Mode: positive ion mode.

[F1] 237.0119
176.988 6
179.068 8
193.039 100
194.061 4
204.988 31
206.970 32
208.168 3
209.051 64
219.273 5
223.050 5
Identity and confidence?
Reads as inorganic or metal-containing ion. A better scan would help confirm this. It comes off at 784 s.

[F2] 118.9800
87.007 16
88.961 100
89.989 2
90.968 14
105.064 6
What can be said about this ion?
Reads as inorganic or metal-containing ion. A better scan would help confirm this. It comes off at 782 s.

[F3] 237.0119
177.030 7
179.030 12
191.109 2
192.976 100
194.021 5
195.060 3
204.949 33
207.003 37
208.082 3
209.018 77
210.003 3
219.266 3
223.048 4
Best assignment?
Reads as inorganic or metal-containing ion. A better scan would help confirm this. It comes off at 786 s.

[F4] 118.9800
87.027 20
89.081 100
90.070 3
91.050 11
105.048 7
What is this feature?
Reads as inorganic or metal-containing ion. A better scan would help confirm this. It comes off at 786 s.

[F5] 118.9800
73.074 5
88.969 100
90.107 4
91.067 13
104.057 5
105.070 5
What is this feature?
Reads as inorganic or metal-containing ion. A better scan would help confirm this. It comes off at 783 s.

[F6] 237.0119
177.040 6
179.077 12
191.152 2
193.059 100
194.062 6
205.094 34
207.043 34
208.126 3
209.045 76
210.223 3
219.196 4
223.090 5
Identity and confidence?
Reads as inorganic or metal-containing ion. A better scan would help confirm this. It comes off at 785 s.

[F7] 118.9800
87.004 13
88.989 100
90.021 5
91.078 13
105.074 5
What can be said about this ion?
Reads as inorganic or metal-containing ion. A better scan would help confirm this. It comes off at 787 s.

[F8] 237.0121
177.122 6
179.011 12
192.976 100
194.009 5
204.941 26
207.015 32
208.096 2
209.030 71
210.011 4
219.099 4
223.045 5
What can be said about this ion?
Reads as inorganic or metal-containing ion. A better scan would help confirm this. It comes off at 782 s.

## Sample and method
Species: Homo sapiens
MS platform: LTQ Orbitrap Velos (Thermo Scientific)
Material: maternal plasma
Dataset: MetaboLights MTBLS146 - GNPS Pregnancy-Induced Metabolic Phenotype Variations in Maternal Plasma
